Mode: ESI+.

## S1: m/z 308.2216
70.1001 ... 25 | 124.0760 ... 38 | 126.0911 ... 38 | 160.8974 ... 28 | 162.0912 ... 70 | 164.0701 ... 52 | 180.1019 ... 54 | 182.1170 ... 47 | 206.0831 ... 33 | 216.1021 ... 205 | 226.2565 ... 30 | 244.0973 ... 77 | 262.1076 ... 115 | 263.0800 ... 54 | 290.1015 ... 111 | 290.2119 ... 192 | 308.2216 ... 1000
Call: Tentative composition C18H30NO3+. This scan alone may not settle the call. It comes off at 3.5 min.

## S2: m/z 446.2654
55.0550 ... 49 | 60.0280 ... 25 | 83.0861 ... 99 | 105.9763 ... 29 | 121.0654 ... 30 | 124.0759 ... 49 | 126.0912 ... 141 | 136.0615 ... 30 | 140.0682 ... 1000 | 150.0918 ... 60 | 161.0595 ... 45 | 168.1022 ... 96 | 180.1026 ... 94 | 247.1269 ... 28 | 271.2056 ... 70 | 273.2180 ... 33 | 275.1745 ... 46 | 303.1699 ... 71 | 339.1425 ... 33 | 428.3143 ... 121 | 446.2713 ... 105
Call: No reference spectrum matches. Formula: undetermined. By mass alone: 150.0918 C9H12NO+, 126.0912 C7H12NO+, 83.0861 C6H11+. It comes off at 3.6 min.

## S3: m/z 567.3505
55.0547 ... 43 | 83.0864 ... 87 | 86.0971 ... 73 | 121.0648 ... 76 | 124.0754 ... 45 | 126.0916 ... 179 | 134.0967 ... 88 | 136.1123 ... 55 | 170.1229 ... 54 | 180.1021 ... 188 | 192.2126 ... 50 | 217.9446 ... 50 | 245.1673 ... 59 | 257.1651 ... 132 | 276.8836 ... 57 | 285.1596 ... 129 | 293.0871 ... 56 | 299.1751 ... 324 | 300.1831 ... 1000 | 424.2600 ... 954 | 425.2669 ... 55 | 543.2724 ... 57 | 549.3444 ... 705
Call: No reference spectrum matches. Formula: undetermined. By mass alone: 136.1123 C9H14N+, 134.0967 C9H12N+, 126.0916 C7H12NO+, 121.0648 C8H9O+, 86.0971 C5H12N+. It comes off at 3.6 min.

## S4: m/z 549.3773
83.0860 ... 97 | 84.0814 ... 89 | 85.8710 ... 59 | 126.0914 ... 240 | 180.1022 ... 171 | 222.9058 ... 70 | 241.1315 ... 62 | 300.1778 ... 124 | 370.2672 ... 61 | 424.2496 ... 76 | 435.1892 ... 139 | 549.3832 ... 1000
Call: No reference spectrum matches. Formula: undetermined. By mass alone: 126.0914 C7H12NO+, 84.0814 C5H10N+, 83.0860 C6H11+. Commonly read as 84.0814 (lysine or pipecolate immonium), though other structures fit. It comes off at 3.7 min.

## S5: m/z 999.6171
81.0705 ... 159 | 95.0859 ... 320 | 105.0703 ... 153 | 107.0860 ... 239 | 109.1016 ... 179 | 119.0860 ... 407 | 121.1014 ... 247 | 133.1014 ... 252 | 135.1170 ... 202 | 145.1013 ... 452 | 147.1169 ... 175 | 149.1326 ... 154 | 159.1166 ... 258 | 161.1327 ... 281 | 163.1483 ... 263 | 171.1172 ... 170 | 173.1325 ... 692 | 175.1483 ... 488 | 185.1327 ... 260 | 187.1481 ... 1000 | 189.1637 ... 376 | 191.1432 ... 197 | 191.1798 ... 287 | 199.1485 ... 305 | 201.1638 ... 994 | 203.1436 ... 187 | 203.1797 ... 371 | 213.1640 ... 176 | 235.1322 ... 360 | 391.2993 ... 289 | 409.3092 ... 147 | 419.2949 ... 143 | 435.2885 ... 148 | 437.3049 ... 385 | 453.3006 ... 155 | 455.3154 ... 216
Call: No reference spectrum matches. Formula: undetermined. By mass alone: 173.1325 C13H17+, 171.1172 C13H15+, 163.1483 C12H19+, 161.1327 C12H17+, 159.1166 C12H15+, 149.1326 C11H17+, 147.1169 C11H15+, 145.1013 C11H13+, 135.1170 C10H15+, 133.1014 C10H13+, 121.1014 C9H13+, 119.0860 C9H11+, 109.1016 C8H13+, 107.0860 C8H11+, 105.0703 C8H9+, 95.0859 C7H11+, 81.0705 C6H9+. It comes off at 3.8 min.

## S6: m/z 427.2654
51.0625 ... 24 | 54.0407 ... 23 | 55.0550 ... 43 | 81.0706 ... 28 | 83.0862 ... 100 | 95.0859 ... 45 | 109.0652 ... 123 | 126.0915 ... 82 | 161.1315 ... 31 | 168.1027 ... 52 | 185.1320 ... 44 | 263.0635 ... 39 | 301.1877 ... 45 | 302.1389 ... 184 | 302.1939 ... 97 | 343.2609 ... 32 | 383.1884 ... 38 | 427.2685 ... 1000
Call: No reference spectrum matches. Formula: undetermined. By mass alone: 168.1027 C9H14NO2+, 126.0915 C7H12NO+, 109.0652 C7H9O+, 95.0859 C7H11+, 83.0862 C6H11+, 81.0706 C6H9+. It comes off at 3.8 min.

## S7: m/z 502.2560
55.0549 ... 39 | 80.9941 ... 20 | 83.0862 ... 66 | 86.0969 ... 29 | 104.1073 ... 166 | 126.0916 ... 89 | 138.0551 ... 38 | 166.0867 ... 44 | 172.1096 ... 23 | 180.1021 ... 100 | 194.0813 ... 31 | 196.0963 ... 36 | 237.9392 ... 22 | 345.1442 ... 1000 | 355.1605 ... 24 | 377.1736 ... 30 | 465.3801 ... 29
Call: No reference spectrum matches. Formula: undetermined. By mass alone: 126.0916 C7H12NO+, 104.1073 C5H14NO+, 83.0862 C6H11+. Commonly read as 104.1073 (choline), though other structures fit. It comes off at 3.7 min.

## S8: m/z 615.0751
145.0284 ... 1000 [C9H5O2+ from *C(=O)c1ccc2ccoc2c1] | 225.9812 ... 23 | 227.9976 ... 163 [C10H8Cl2NO+] | 371.9709 ... 20 | 372.0186 ... 424
Call: Likely Lifitegrast, CS(=O)(=O)c1cccc(CC(NC(=O)c2c(Cl)cc3c(c2Cl)CCN(C(=O)c2ccc4ccoc4c2)C3)C(=O)O)c1 (C29H24Cl2N2O7S, [M+H]+). Class: Carboxylic acids and derivatives. Estimated probability 0.78. It comes off at 4.1 min.
Possible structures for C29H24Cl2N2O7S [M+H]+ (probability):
Lifitegrast, CS(=O)(=O)c1cccc(CC(NC(=O)c2c(Cl)cc3c(c2Cl)CCN(C(=O)c2ccc4ccoc4c2)C3)C(=O)O)c1 0.78
other 0.22

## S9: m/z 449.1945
55.0550 ... 61 [C4H7+] | 83.0861 ... 171 [C6H11+] | 95.0861 ... 61 [C7H11+] | 105.0701 ... 70 [C8H9+] | 107.0494 ... 221 [C7H7O+] | 119.0860 ... 37 | 121.0650 ... 38 | 126.0914 ... 143 | 133.0649 ... 1000 [C9H9O+] | 135.0807 ... 36 | 136.0613 ... 34 | 137.0461 ... 56 | 138.1742 ... 36 | 145.0649 ... 268 [C10H9O+] | 147.0443 ... 35 | 147.0804 ... 33 | 148.0746 ... 33 | 168.1025 ... 65 | 171.0804 ... 245 [C12H11O+] | 180.1021 ... 171 | 201.9387 ... 37 | 239.1069 ... 67 [C16H15O2+] | 252.1228 ... 66 | 265.1219 ... 76 [C18H17O2+ (loss of C9H12O4)] | 275.1063 ... 102 [C19H15O2+ (loss of C8H14O4)] | 287.0544 ... 91 | 288.1760 ... 33 | 291.1380 ... 44 [C20H19O2+ (loss of C7H10O4)] | 293.2095 ... 46 | 301.1205 ... 50 | 319.1335 ... 88 [C21H19O3+ (loss of C6H10O3)] | 329.9174 ... 48 | 393.7216 ... 35 | 412.8668 ... 36 | 413.1755 ... 52 [C27H25O4+ (loss of 2 H2O)] | 431.1876 ... 40
Call: Likely formula C27H28O6 ([M+H]+, ion C27H29O6+). Estimated probability 0.85. It comes off at 3.6 min.

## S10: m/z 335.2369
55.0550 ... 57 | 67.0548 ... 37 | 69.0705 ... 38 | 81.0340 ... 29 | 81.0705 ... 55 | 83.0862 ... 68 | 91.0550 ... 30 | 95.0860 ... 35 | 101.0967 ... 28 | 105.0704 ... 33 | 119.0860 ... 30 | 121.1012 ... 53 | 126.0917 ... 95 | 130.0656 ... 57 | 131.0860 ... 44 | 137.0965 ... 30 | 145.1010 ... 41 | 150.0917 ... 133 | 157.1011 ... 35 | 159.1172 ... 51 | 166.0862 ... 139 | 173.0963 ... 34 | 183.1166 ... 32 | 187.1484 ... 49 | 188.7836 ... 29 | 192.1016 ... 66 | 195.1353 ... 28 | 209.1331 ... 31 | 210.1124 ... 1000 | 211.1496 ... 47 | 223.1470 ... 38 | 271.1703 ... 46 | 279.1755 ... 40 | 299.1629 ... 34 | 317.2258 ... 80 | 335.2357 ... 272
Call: Tentative composition C24H31O+. May be an in-source fragment. Much of the strong signal is not assigned to this ion. It comes off at 3.9 min.

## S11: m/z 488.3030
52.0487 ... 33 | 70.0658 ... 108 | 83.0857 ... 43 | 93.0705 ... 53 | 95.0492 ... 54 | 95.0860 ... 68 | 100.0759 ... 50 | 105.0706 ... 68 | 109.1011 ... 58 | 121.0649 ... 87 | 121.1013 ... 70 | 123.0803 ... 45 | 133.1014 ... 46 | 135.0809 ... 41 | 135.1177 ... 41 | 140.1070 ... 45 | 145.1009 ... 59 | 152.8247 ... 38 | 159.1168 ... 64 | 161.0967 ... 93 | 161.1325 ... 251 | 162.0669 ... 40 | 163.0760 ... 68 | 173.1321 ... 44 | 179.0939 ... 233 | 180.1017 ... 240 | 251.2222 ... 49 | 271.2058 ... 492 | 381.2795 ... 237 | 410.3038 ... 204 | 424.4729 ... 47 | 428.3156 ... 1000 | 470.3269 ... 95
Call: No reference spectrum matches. Formula: undetermined. By mass alone: 161.1325 C12H17+, 159.1168 C12H15+, 121.1013 C9H13+, 121.0649 C8H9O+, 109.1011 C8H13+, 105.0706 C8H9+, 95.0860 C7H11+, 95.0492 C6H7O+, 93.0705 C7H9+. It comes off at 4.0 min.

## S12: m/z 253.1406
105.0693 ... 52 [C8H9+ (loss of C4H13NaO4)] | 107.0495 ... 495 [C7H7O+ (loss of C5H15NaO3)] | 109.1012 ... 71 [C8H13+ (loss of C4H9NaO4)] | 120.9566 ... 37 | 133.0652 ... 128 [C9H9O+ (loss of C3H13NaO3)] | 171.1165 ... 44 | 186.1859 ... 44 | 197.1318 ... 58 | 253.1410 ... 1000 [C12H22NaO4+ precursor]
Call: Tentative composition C12H22NaO4+. This ion alone may not settle the call. Estimated probability 0.51. It comes off at 3.9 min.

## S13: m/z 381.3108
55.0550 ... 71 [C4H7+] | 67.0550 ... 78 [C5H7+] | 69.0705 ... 28 | 72.0815 ... 1000 [C4H10N+] | 79.0549 ... 37 | 81.0706 ... 81 [C6H9+] | 83.0861 ... 66 [C6H11+] | 89.1079 ... 660 [C4H13N2+] | 91.0547 ... 46 [C7H7+] | 93.0705 ... 45 [C7H9+] | 95.0860 ... 134 [C7H11+] | 98.0607 ... 143 [C5H8NO+] | 105.0706 ... 34 | 107.0861 ... 29 | 109.1016 ... 73 [C8H13+] | 115.0872 ... 51 [C5H11N2O+] | 119.0857 ... 42 [C9H11+] | 121.1013 ... 38 | 126.0918 ... 117 [C7H12NO+] | 131.0857 ... 60 [C10H11+] | 133.1018 ... 32 | 145.1014 ... 65 [C11H13+] | 147.1162 ... 36 | 159.1179 ... 32 | 164.1071 ... 34 | 187.1123 ... 47 [C13H15O+ (loss of C9H26N2O2)] | 229.1946 ... 116 | 257.1894 ... 72 | 292.2269 ... 69 [C18H30NO2+ (loss of C4H11NO)] | 328.2627 ... 58 | 345.2090 ... 28 | 345.2894 ... 33 | 346.2746 ... 238 [C22H36NO2+ (loss of H2O + NH3)] | 363.3005 ... 595 [C22H39N2O2+ (loss of H2O)] | 364.2846 ... 62 [C22H38NO3+ (loss of NH3)] | 381.3113 ... 260 [C22H41N2O3+ precursor]
Call: Likely formula C22H40N2O3 ([M+H]+, ion C22H41N2O3+). Estimated probability 0.81. It comes off at 3.6 min.
Possible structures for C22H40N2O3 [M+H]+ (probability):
CCCCCC(O)C=CC1CCC(=O)C1CCCCC(=O)NCCCCN (in silico) 0.11
other 0.89

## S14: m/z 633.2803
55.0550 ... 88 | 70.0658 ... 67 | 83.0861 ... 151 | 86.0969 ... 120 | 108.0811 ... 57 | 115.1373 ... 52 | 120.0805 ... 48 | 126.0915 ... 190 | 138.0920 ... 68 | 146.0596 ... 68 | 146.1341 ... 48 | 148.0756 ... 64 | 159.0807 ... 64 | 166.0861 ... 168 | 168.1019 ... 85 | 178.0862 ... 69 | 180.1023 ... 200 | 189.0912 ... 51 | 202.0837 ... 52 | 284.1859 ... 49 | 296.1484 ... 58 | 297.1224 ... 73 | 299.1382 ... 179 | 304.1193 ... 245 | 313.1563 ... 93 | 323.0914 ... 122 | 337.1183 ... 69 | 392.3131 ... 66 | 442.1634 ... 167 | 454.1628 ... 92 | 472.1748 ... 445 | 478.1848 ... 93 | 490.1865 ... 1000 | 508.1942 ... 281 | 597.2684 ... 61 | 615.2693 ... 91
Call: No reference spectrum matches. Formula: undetermined. By mass alone: 138.0920 C8H12NO+, 126.0915 C7H12NO+, 108.0811 C7H10N+, 86.0969 C5H12N+, 83.0861 C6H11+, 70.0658 C4H8N+. It comes off at 3.5 min.

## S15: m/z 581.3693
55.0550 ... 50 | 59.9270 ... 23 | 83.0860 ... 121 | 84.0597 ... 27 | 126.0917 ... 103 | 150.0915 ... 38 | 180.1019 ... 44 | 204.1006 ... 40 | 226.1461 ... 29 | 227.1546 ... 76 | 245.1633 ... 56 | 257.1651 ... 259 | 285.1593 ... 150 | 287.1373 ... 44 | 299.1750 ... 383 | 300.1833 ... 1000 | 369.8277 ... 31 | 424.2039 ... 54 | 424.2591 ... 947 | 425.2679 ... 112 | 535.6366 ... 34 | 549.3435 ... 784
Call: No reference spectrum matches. Formula: undetermined. Precursor loses CH4O to 549.3435. By mass alone: 126.0917 C7H12NO+, 83.0860 C6H11+. It comes off at 3.8 min.

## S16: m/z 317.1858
55.0547 ... 36 [C4H7+] | 67.0550 ... 42 [C5H7+] | 81.0340 ... 51 [C5H5O+] | 81.0708 ... 63 [C6H9+] | 83.0859 ... 48 [C6H11+] | 124.0763 ... 69 [C7H10NO+ (loss of C11H15NO2)] | 126.0912 ... 65 [C7H12NO+ (loss of C11H13NO2)] | 129.0701 ... 45 [C10H9+ (loss of C8H16N2O3)] | 131.0859 ... 45 [C10H11+ (loss of C8H14N2O3)] | 135.1175 ... 49 [C10H15+ (loss of C8H10N2O3)] | 138.0923 ... 41 [C8H12NO+ (loss of C10H13NO2)] | 142.8798 ... 39 | 162.0919 ... 63 [C10H12NO+ (loss of C8H13NO2)] | 180.1025 ... 104 [C10H14NO2+ (loss of C8H11NO)] | 192.1026 ... 84 [C11H14NO2+ (loss of C7H11NO)] | 194.1173 ... 137 [C11H16NO2+ (loss of C7H9NO)] | 244.1569 ... 69 | 257.1651 ... 775 [C16H21N2O+ (loss of C2H4O2)] | 288.1464 ... 53 | 299.2371 ... 59 | 317.1850 ... 1000 [C18H25N2O3+ precursor]
Call: Likely formula C18H24N2O3 ([M+H]+, ion C18H25N2O3+). Estimated probability 0.88. It comes off at 4.1 min.

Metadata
Organism: Homo sapiens
MS platform: Q Exactive
Study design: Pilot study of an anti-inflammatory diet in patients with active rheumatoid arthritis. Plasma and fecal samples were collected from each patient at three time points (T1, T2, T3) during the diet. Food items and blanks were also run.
Time: visit T3
Treatment: anti-inflammatory diet
Clinical group: rheumatoid arthritis
Material: feces
Extract: methanol-water (1:1)
Method: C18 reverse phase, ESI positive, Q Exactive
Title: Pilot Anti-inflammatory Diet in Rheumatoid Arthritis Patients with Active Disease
Keywords: rheumatoid arthritis, diet
